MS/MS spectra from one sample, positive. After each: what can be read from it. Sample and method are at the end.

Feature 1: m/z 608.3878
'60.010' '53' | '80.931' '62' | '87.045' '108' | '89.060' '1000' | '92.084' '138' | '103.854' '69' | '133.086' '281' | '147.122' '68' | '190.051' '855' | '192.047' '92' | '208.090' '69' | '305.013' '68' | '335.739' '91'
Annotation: Small ions: 133.086 C6H13O3+, 89.060 C4H9O2+, 87.045 C4H7O2+. No confident formula. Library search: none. Retention 361 s.

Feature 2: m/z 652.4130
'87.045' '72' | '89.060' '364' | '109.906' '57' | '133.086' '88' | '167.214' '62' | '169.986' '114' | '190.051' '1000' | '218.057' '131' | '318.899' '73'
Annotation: Small ions: 133.086 C6H13O3+, 89.060 C4H9O2+, 87.045 C4H7O2+. No confident formula. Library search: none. Retention 385 s.

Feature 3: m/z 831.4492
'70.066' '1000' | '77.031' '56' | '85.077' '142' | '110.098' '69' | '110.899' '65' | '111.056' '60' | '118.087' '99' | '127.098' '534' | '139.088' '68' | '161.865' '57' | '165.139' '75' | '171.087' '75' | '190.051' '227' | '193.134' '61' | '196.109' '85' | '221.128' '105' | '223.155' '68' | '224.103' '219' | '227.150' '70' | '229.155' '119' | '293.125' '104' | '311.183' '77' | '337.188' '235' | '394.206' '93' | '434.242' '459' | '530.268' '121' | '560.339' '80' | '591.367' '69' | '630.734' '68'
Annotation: Small ions: 127.098 C5H11N4+, 85.077 C4H9N2+, 70.066 C4H8N+. No confident formula. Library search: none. Retention 388 s.

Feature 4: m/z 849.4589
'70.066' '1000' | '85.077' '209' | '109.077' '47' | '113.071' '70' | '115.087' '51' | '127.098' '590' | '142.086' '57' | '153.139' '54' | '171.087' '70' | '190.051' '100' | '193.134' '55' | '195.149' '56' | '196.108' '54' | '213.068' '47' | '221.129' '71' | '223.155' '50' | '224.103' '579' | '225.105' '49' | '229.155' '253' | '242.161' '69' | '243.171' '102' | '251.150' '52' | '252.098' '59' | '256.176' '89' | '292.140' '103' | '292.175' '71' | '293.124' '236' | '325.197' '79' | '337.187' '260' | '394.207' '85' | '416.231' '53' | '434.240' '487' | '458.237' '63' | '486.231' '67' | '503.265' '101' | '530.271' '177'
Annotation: Small ions: 127.098 C5H11N4+, 85.077 C4H9N2+, 70.066 C4H8N+. No confident formula. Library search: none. Retention 389 s.

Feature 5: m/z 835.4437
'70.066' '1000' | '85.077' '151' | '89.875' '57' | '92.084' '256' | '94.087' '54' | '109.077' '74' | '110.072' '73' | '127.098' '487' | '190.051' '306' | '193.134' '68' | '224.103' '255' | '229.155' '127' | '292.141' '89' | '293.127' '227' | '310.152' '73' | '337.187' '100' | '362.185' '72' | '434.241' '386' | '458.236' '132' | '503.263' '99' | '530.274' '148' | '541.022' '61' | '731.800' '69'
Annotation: Small ions: 127.098 C5H11N4+, 85.077 C4H9N2+, 70.066 C4H8N+. No confident formula. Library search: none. Retention 389 s.

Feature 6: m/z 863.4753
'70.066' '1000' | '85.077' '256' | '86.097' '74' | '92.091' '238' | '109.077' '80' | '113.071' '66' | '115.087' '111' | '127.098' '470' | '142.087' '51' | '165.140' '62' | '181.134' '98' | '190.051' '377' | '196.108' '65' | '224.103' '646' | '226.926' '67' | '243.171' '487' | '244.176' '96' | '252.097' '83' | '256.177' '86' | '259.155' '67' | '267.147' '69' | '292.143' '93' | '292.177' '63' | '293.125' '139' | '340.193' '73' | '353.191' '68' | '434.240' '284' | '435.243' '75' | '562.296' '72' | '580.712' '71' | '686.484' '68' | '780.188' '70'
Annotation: Small ions: 127.098 C5H11N4+, 85.077 C4H9N2+, 70.066 C4H8N+. No confident formula. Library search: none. Retention 411 s.

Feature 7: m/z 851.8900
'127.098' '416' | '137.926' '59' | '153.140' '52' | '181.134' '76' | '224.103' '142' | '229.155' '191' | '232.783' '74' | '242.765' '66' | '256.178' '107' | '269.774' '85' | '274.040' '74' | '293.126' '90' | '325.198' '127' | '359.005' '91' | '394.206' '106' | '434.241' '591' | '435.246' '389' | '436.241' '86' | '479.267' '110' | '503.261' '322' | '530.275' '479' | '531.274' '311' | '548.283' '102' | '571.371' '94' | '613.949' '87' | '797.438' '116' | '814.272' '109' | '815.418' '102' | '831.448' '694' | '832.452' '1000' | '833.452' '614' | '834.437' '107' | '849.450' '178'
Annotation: Small ions: 153.140 C9H17N2+, 127.098 C5H11N4+. No confident formula. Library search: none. Retention 646 s.

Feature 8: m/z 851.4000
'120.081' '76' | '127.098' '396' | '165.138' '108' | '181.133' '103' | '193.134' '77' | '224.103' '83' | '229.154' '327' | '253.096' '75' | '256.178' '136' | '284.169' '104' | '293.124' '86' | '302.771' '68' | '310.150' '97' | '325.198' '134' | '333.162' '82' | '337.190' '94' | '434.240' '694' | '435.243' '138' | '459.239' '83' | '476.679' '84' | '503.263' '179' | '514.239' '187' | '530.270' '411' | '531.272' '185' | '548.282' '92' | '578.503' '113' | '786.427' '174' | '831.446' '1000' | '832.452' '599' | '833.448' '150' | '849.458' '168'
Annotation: Small ions: 127.098 C5H11N4+, 120.081 C8H10N+. No confident formula. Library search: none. Retention 673 s.

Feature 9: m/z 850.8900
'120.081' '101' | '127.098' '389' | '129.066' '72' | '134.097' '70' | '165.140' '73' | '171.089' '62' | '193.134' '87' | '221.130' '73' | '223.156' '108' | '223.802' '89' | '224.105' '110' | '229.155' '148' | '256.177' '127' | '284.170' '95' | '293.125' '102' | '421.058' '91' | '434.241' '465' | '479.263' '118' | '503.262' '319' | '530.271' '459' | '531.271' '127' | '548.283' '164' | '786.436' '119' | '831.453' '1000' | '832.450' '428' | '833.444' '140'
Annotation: Small ions: 165.140 C10H17N2+, 127.098 C5H11N4+, 120.081 C8H10N+. No confident formula. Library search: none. Retention 681 s.

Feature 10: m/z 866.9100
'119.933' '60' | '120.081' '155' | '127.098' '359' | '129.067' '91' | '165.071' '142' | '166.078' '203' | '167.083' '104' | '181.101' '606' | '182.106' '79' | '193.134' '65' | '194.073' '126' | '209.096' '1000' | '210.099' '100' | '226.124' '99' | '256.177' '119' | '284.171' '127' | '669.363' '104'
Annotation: Small ions: 167.083 C8H11N2O2+, 127.098 C5H11N4+, 120.081 C8H10N+. No confident formula. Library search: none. Retention 703 s.

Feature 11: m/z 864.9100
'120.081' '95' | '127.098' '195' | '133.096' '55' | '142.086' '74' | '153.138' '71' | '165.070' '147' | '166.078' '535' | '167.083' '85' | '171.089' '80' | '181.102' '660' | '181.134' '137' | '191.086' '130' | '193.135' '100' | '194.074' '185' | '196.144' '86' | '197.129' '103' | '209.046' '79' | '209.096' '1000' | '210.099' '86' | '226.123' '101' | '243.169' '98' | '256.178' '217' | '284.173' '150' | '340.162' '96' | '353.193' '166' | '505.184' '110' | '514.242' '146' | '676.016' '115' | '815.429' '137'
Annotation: Small ions: 127.098 C5H11N4+, 120.081 C8H10N+. No confident formula. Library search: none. Retention 703 s.

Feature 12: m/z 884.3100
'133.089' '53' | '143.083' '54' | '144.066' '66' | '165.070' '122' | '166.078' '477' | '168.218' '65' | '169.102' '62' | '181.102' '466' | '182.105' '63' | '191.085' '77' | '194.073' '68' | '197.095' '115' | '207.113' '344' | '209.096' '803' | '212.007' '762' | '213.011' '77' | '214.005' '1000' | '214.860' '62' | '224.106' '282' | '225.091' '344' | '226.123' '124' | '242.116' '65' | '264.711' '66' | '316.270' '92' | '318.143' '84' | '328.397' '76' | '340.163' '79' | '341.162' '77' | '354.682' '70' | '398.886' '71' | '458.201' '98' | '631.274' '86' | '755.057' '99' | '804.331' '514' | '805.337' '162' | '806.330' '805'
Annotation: Small ions: 169.102 C13H13+, 144.066 C6H10NO3+. No confident formula. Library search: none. Retention 708 s.

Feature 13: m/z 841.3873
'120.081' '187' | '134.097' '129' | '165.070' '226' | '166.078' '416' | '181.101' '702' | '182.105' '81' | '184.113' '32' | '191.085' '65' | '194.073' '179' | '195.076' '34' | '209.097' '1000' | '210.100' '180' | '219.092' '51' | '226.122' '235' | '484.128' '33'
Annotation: Fragment formulas: 209.097 C15H13O+, 181.101 C14H13+, 165.070 C13H9+. Ion formula probably C43H53N8O10+. Retention 711 s.
Possible structures for C43H49N7O10 [M+NH4]+ (probability): Virginiamycin S1, CCC1NC(=O)C(NC(=O)c2ncccc2O)C(C)OC(=O)C(c2ccccc2)NC(=O)C2CC(=O)CCN2C(=O)C(Cc2ccccc2)N(C)C(=O)C2CCCN2C1=O 0.38 | something else 0.62

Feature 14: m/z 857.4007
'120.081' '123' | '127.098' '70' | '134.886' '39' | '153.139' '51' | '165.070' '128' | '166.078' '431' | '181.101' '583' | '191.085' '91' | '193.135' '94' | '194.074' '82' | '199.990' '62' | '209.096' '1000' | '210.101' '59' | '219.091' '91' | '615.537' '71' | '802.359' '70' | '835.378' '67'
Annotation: Small ions: 153.139 C9H17N2+, 127.098 C5H11N4+, 120.081 C8H10N+. No confident formula. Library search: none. Retention 718 s.

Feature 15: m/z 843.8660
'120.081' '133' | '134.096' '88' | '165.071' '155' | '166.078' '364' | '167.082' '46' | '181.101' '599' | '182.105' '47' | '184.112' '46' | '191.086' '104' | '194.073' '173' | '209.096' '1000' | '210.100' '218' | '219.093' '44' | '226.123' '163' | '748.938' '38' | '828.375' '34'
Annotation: Small ions: 134.096 C9H12N+, 120.081 C8H10N+. No confident formula. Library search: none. Retention 720 s.

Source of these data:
Sample origin: Theonella swinhoei
MS platform: Q Exactive
Preparation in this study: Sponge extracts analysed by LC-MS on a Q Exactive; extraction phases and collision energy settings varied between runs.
Extract: 3-phase extraction
Study: Theonella swinhoei (white chemotype)
Repository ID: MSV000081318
